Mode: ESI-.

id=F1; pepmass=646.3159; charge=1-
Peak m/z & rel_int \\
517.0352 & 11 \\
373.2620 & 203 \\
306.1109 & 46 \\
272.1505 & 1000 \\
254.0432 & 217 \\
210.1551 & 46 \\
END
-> Ranked ion formulas (unconfirmed): C34H49NO9P-, score 0.49. Retention 70.6 min. CE 35.

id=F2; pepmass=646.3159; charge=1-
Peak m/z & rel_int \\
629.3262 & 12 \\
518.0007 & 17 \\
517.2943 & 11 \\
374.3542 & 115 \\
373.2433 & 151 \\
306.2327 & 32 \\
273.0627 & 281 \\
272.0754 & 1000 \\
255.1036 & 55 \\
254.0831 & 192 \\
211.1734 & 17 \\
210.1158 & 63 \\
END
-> Ranked ion formulas (unconfirmed): C33H48N3O8S-, score 0.20. Retention 70.6 min. CE 35.

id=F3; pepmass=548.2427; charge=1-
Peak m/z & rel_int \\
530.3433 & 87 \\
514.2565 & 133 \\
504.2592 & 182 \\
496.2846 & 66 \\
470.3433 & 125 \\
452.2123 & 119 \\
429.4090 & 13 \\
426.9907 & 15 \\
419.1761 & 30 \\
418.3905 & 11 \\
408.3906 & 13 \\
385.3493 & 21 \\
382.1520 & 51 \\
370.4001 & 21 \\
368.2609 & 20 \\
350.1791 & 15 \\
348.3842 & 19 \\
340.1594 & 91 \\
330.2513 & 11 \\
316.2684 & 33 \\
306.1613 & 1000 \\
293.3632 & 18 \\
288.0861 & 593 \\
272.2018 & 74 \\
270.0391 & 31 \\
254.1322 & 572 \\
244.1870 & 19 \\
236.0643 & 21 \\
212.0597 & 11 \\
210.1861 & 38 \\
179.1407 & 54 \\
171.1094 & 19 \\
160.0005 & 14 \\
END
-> Ranked ion formulas (unconfirmed): C27H38N3O7S-, score 0.11. Mass differences fit H2S to 514.2565. Retention 70.6 min. CE 35.

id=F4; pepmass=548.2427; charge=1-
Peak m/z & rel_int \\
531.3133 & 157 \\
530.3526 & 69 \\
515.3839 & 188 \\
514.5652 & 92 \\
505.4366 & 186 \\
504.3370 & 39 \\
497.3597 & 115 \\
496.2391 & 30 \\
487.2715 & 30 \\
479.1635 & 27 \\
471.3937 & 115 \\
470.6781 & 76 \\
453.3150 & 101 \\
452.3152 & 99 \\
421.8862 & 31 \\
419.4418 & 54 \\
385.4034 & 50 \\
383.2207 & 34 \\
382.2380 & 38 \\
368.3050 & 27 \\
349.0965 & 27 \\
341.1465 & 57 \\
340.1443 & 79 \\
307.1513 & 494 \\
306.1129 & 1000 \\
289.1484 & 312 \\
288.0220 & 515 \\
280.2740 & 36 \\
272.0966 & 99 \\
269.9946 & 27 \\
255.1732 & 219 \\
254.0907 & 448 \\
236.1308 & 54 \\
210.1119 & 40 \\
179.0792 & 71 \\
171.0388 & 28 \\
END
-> Ranked ion formulas (unconfirmed): C27H38N3O7S-, score 0.23. Retention 70.6 min. CE 35.

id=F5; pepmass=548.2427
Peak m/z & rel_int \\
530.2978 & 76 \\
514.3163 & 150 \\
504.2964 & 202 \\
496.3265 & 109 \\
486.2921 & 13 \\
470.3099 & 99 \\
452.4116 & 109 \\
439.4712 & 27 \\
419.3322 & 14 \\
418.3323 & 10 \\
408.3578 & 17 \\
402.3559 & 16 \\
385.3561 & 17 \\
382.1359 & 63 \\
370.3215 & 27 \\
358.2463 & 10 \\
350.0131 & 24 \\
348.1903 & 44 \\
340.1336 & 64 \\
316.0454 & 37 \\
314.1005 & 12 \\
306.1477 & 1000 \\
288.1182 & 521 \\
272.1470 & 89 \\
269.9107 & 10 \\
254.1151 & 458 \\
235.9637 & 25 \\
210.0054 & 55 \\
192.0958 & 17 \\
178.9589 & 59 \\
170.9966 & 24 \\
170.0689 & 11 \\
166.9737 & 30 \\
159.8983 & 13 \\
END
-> Ranked ion formulas (unconfirmed): C27H38N3O7S-, score 0.10. Retention 70.6 min. CE 35.

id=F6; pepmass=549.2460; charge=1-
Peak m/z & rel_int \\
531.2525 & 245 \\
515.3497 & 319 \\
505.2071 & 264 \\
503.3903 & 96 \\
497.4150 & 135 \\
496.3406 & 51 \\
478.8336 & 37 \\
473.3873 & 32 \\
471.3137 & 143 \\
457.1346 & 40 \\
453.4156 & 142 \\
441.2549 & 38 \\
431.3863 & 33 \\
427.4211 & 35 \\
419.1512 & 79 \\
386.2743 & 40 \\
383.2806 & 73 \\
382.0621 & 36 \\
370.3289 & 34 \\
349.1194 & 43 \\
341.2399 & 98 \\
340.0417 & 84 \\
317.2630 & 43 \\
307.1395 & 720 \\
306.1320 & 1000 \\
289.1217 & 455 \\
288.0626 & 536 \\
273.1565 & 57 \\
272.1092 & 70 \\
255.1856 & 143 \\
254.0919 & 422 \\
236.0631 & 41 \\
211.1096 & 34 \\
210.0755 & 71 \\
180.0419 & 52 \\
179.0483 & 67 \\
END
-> Ranked ion formulas (unconfirmed): C28H41N2O5S2-, score 0.10. Retention 70.7 min. CE 35.

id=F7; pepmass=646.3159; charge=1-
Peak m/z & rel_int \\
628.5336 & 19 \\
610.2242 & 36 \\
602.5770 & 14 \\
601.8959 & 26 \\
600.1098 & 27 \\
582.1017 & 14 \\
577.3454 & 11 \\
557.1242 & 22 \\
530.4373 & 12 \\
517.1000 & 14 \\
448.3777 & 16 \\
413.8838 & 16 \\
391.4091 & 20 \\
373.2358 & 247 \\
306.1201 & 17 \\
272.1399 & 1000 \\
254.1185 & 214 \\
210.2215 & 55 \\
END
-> Ranked ion formulas (unconfirmed): C33H48N3O8S-, score 0.11. Retention 70.9 min. CE 35.

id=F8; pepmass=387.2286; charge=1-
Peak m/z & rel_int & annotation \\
369.2052 & 23 &  \\
343.2291 & 44 &  \\
341.1569 & 71 &  \\
258.1993 & 16 &  \\
221.0821 & 1000 & C12H13O4- \\
END
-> Best ion formula, uncertain: C22H31N2O4-. A better scan would help confirm this. Estimated probability 0.84. Retention 71.4 min. CE 35.

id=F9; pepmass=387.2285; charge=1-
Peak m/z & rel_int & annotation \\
369.3218 & 32 &  \\
343.2936 & 44 &  \\
341.2527 & 59 &  \\
258.1406 & 14 &  \\
221.0927 & 1000 & C11H13N2O3- \\
204.1276 & 14 &  \\
END
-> Best ion formula, uncertain: C22H31N2O4-. A better scan would help confirm this. Estimated probability 0.84. Retention 71.4 min. CE 35.

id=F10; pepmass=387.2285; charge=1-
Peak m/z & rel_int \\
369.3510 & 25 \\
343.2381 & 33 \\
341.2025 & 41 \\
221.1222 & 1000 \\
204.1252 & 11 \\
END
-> Best ion formula, uncertain: C22H31N2O4-. A better scan would help confirm this. Retention 71.4 min. CE 35.

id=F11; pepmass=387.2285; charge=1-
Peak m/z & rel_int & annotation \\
369.2947 & 26 &  \\
343.3299 & 44 &  \\
341.2177 & 37 &  \\
258.2755 & 10 &  \\
221.0703 & 1000 & C11H11NO4-• \\
END
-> Best ion formula, uncertain: C22H31N2O4-. A better scan would help confirm this. Estimated probability 0.84. Retention 71.5 min. CE 35.

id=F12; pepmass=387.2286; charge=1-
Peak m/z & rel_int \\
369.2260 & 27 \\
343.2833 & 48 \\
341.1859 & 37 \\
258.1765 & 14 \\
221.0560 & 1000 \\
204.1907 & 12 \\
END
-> Ranked ion formulas (unconfirmed): C22H31N2O4-, score 0.79. Retention 71.6 min. CE 35.

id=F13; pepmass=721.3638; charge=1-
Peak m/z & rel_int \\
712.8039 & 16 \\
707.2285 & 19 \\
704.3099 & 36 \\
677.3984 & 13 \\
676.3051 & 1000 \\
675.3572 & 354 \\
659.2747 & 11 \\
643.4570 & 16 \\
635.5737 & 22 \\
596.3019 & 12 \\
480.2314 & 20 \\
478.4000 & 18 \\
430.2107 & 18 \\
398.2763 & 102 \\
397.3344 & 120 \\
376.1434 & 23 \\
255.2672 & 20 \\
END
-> Ranked ion formulas (unconfirmed): C28H58N4O15P-, score 0.12. Mass differences fit C2H7N to 676.3051, CH2O2 to 675.3572. Retention 71.8 min. CE 35.

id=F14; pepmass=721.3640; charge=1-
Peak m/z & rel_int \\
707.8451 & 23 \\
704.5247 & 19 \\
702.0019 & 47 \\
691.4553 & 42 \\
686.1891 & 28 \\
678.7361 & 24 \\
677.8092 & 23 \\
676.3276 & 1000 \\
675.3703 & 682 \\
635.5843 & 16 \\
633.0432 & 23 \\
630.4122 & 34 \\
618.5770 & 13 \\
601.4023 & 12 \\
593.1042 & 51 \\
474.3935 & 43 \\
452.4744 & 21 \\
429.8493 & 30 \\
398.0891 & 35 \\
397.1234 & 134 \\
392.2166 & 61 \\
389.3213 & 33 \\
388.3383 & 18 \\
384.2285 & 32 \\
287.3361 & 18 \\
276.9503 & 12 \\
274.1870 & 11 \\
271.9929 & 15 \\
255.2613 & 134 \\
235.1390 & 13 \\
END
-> Best ion formula, uncertain: C34H57O16-. Retention 71.8 min. CE 35.

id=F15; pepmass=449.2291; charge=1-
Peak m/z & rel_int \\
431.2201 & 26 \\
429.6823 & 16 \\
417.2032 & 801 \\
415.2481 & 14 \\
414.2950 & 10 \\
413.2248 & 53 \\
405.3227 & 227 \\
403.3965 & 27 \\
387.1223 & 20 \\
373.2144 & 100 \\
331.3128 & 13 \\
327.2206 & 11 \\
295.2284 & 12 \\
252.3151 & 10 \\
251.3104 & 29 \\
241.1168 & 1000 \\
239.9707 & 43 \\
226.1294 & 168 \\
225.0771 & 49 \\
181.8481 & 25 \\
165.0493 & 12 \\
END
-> Ranked ion formulas (unconfirmed): C23H33N2O7-, score 0.75. If C23H33N2O7-: peaks explained: 417.2032 C22H29N2O6-, 373.2144 C21H29N2O4-, 226.1294 C8H20NO6-, 225.0771 C11H13O5-. Mass differences fit CH4O to 417.2032. Retention 72.0 min. CE 35.

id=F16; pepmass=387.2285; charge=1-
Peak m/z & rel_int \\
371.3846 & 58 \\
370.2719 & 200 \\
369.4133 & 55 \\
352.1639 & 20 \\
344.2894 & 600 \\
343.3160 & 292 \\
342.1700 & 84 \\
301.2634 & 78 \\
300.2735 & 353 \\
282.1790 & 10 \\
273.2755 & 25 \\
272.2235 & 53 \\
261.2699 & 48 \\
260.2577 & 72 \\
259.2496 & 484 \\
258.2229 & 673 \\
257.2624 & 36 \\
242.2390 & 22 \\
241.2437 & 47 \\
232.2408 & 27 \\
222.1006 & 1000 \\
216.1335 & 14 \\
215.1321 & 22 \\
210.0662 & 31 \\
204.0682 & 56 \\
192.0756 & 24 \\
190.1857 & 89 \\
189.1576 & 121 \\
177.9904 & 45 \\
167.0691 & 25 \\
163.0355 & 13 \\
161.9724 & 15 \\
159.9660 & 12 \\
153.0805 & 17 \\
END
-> Best ion formula, uncertain: C22H31N2O4-. Some main peaks are unassigned, so the spectrum may be mixed. Retention 72.1 min. CE 35.

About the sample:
Listed for the study as a whole: Petroselinum crispum, blank sample
Mass spectrometer: LTQ-FT (Thermo Fisher Scientific)
Run details: cultivar: Paramount; treatment: cultivation shelf grown; tissue: root; organism: Petroselinum crispum
Title: LC-MS analysis of parsley
